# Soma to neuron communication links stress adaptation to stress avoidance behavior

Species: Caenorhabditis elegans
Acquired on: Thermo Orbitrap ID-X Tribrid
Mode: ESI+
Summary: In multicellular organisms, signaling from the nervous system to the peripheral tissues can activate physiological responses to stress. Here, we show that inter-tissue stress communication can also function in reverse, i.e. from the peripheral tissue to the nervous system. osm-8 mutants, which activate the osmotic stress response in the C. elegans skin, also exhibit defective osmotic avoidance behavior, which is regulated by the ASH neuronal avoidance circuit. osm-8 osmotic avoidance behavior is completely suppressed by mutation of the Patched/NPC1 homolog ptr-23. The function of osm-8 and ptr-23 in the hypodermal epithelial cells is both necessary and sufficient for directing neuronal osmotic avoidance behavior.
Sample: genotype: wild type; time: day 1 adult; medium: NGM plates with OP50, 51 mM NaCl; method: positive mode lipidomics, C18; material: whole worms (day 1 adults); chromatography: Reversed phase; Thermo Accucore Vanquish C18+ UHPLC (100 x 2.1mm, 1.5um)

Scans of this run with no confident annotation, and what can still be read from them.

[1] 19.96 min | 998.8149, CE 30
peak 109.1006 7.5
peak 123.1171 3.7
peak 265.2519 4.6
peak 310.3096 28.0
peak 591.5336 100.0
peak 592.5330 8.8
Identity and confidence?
Ion C58H113NO9P+, likely [M+H]+ of C58H112NO9P; structure open. Likely class: Glycerophospholipids. (p = 0.95).
Candidates for C58H112NO9P [M+H]+, with the chance of each: CCCCCCCCC=CCCCCCCCC(=O)OC(COC(=O)CCCCCCCCCCCCCCCC)COP(=O)(O)OCCNC(=O)CCCCCCCCCCCCCCCCC: 11%; CCCCCCCCC=CCCCCCCCC(=O)OCC(COP(=O)(O)OCCNC(=O)CCCCCCCCCCCCCCCCC)OC(=O)CCCCCCCCCCCCCCCC: 8%; other: 81%

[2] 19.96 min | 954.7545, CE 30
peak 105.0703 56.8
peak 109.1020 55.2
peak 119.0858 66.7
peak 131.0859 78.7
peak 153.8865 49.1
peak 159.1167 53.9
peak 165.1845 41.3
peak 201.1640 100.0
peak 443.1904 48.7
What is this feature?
Fragment formulas: 201.1640 C15H21+, 131.0859 C10H11+. Tentative composition C62H100NO6+.

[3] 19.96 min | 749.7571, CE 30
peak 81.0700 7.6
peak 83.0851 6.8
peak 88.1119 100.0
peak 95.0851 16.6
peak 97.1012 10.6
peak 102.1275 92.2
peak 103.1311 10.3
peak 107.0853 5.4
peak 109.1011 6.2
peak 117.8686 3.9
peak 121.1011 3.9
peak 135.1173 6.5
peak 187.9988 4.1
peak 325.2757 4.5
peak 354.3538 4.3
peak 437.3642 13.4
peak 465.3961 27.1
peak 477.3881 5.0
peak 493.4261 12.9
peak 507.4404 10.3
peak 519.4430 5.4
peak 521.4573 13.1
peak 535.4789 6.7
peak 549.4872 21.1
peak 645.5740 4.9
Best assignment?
Tentative composition C49H98NO3+. What was isolated is the M+1 isotope of that ion. (p = 0.71)

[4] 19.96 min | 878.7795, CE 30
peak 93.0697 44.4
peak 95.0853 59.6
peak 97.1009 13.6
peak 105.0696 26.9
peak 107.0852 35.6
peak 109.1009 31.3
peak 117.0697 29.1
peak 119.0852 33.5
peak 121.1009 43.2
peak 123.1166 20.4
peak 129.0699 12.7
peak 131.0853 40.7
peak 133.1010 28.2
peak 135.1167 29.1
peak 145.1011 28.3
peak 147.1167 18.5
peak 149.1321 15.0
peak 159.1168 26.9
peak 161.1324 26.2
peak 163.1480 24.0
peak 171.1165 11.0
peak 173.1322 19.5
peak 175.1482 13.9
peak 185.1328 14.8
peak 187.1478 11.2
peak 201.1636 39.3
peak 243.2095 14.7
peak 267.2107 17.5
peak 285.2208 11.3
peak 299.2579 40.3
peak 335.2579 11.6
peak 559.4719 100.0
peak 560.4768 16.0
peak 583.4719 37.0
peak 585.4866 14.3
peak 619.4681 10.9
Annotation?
By mass alone: 121.1009 C9H13+, 95.0853 C7H11+, 93.0697 C7H9+. No formula scored well. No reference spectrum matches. The spectrum may be mixed.

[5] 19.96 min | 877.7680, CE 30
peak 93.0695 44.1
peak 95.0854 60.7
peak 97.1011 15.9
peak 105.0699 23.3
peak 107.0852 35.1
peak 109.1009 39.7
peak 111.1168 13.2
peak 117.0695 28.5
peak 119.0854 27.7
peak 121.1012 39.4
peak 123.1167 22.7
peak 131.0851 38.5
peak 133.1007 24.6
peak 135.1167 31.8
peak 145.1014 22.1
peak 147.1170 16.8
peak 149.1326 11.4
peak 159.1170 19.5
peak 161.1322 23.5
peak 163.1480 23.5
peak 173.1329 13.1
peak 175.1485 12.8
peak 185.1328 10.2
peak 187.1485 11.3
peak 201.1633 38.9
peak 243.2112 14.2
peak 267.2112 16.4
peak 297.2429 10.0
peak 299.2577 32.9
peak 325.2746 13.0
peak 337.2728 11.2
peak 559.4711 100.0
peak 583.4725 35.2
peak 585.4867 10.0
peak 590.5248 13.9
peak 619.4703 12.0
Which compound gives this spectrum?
Tentative composition C54H102NO7+.

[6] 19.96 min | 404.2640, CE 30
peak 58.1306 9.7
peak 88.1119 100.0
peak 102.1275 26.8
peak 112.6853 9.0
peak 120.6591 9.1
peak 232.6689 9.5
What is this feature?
Tentative composition C20H38NO7+. This ion alone may not settle the call. (p = 0.78)

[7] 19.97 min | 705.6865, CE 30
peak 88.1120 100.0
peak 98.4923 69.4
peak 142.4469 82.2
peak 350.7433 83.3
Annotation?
Tentative composition C45H89N2O3+. This ion alone may not settle the call. Some main peaks are unassigned, so the spectrum may be mixed.

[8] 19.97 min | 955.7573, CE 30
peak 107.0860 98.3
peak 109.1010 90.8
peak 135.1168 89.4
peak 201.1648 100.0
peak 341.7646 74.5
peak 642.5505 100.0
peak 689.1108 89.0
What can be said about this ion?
The ion is C62H100NO6+. What was isolated is the M+1 isotope of that ion.

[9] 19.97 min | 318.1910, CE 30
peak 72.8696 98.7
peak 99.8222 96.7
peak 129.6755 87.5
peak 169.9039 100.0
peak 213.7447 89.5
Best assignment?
Tentative composition C15H28NO6+. This scan alone may not settle the call. Some main peaks are unassigned, so the spectrum may be mixed.

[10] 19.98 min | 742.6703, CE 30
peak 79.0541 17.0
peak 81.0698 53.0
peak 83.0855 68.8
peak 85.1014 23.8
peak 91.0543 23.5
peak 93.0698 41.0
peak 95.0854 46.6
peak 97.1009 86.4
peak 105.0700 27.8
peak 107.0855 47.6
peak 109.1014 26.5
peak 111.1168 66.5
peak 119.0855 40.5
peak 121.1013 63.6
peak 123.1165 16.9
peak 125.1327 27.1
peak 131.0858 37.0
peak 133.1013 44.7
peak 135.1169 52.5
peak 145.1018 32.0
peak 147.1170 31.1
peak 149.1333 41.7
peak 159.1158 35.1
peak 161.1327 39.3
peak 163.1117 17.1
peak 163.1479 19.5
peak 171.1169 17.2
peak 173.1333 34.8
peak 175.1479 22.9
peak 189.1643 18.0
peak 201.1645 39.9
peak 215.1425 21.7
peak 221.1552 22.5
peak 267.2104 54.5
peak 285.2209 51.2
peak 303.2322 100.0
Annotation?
Peaks explained: 303.2322 C20H31O2+, 267.2104 C20H27+, 121.1013 C9H13+, 111.1168 C8H15+, 97.1009 C7H13+, 83.0855 C6H11+. Ion C48H88NO4+, likely [M+NH4]+ of C48H84O4; structure open. (p = 0.87)

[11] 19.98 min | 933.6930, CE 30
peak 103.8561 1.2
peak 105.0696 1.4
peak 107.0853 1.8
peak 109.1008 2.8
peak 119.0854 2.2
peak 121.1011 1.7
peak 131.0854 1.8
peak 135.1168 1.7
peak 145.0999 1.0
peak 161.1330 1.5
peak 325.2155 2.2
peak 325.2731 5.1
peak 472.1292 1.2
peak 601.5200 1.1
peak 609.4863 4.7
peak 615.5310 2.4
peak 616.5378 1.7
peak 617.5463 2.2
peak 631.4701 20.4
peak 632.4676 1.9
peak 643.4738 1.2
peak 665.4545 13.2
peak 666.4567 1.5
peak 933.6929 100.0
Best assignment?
Tentative composition C60H94NaO6+.

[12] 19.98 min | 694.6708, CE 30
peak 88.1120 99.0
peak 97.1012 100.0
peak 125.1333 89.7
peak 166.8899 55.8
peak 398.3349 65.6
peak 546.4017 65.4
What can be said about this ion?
Tentative composition C44H88NO4+. This scan alone may not settle the call.

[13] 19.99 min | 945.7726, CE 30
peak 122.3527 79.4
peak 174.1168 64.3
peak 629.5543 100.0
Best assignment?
The ion is C61H102NO6+. What was isolated is the M+1 isotope of that ion.

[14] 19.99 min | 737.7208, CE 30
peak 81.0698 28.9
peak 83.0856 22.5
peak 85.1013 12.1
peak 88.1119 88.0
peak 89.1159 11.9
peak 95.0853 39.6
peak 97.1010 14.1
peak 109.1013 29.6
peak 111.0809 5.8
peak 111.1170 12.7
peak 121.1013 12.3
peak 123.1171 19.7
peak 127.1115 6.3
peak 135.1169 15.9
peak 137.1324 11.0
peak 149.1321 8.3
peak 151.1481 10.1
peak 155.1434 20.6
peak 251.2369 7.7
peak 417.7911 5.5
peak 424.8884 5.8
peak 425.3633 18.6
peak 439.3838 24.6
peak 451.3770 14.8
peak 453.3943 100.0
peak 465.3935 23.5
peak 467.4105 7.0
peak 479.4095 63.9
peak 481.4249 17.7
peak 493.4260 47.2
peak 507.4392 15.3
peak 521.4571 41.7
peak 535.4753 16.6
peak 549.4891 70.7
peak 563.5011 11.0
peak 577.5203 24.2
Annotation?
Tentative composition C47H94NO4+. What was isolated is the M+1 isotope of that ion.

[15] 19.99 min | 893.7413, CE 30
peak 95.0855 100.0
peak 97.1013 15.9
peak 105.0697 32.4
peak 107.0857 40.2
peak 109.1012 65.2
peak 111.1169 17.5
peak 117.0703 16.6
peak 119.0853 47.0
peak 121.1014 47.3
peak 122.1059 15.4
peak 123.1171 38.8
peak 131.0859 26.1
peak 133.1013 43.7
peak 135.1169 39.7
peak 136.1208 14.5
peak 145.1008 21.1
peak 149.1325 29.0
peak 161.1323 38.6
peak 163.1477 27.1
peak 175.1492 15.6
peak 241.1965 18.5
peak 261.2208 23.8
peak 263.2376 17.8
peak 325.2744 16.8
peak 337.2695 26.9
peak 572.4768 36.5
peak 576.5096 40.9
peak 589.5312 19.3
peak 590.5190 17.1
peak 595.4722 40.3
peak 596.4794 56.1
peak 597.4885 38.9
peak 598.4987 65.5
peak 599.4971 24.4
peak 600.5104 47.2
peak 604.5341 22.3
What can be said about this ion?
Tentative composition C57H98NO6+. The spectrum may be mixed.

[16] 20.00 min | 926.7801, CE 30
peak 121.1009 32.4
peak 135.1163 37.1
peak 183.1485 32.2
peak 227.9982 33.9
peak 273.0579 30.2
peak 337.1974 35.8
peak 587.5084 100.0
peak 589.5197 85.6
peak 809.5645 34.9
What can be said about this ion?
Peaks explained: 135.1163 C10H15+, 121.1009 C9H13+. Tentative composition C58H104NO7+.
